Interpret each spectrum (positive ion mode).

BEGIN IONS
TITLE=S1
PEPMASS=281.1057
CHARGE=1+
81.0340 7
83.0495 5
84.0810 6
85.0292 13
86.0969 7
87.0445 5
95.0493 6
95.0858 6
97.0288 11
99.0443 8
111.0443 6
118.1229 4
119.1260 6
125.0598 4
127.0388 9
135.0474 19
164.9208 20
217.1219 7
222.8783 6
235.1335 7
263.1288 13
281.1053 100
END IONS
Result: Losses from the precursor: C6H10O4 to 135.0474. By mass alone: 111.0443 C6H7O2+, 99.0443 C5H7O2+, 97.0288 C5H5O2+, 95.0858 C7H11+, 86.0969 C5H12N+, 85.0292 C4H5O2+, 84.0810 C5H10N+, 81.0340 C5H5O+. Commonly read as 86.0969 (leucine or isoleucine immonium), 84.0810 (lysine or pipecolate immonium), though other structures fit. No confident formula. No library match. RT 0.8 min.

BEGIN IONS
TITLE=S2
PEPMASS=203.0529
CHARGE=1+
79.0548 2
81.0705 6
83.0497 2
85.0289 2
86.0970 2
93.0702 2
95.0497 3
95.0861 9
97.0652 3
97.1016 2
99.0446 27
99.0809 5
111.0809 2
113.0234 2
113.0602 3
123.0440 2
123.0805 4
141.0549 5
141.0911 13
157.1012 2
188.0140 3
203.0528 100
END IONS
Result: Tentative composition C6H12NaO6+. The call may need more than this one scan. Confidence 0.65. RT 0.8 min.

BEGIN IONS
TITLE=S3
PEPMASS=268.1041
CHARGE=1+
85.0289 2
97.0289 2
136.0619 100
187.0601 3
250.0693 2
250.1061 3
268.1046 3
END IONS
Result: Losses from the precursor: C5H8O4 to 136.0619. Likely Adenosine, Nc1ncnc2c1ncn2C1OC(CO)C(O)C1O (C10H13N5O4, [M+H]+). Confidence 0.80. RT 0.9 min.
Chance of each structure for C10H13N5O4 [M+H]+: Adenosine, Nc1ncnc2c1ncn2C1OC(CO)C(O)C1O: 0.80; something else: 0.20

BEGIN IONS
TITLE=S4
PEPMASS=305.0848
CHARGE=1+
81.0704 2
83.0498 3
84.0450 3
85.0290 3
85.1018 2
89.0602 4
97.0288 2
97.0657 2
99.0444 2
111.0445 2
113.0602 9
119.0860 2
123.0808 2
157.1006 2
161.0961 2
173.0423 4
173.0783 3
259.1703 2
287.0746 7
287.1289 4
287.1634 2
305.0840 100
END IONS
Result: Losses from the precursor: H2O to 287.0746, C5H8O4 to 173.0423. By mass alone: 113.0602 C6H9O2+, 111.0445 C6H7O2+, 97.0288 C5H5O2+, 89.0602 C4H9O2+, 85.0290 C4H5O2+, 84.0450 C4H6NO+, 83.0498 C5H7O+, 81.0704 C6H9+. Commonly read as 89.0602 (polyethylene glycol unit), 84.0450 (glutamate or glutamine fragment), though other structures fit. No confident formula. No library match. RT 0.8 min.

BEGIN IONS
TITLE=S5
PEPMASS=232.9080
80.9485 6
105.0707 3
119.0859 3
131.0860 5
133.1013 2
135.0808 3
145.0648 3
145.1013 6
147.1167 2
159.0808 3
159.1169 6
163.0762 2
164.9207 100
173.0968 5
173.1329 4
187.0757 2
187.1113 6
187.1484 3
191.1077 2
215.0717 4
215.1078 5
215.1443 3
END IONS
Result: No confident formula. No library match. RT 0.7 min.

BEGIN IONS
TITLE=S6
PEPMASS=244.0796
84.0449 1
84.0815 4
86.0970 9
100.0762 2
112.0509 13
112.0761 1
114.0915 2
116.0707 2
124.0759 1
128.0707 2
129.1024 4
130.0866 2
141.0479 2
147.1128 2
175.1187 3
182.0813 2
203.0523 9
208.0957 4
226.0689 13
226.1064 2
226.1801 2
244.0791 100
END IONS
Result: Losses from the precursor: H2O to 226.0689. Tentative composition C8H15NNaO6+. A better scan would help confirm this. Confidence 0.80. RT 0.8 min.

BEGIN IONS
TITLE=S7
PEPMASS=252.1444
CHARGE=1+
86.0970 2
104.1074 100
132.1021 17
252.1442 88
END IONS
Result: Fragment formulas: 132.1021 C6H14NO2+, 104.1074 C5H14NO+. Likely formula C10H22NO6 ([M]+, ion C10H22NO6+). Confidence 0.80. RT 0.7 min.
Chance of each structure for C10H22NO6 [M]+: C[N+](C)(C)CCOC(=O)C(O)C(O)C(O)CO (in silico): 0.20; something else: 0.80

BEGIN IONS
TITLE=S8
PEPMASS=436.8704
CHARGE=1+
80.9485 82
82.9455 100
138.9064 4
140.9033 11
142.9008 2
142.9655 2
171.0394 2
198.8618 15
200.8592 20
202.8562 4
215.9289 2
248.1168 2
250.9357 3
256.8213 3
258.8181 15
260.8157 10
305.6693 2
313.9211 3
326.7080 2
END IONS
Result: Reads as inorganic or metal-containing ion. Confidence 0.80. RT 0.7 min.

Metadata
Source given for the study: environmental samples
MS platform: Q Exactive
Preparation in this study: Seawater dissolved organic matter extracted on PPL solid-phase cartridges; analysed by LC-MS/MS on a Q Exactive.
Setting: coastal survey (SMART)
Extract: PPL solid phase extraction
Material: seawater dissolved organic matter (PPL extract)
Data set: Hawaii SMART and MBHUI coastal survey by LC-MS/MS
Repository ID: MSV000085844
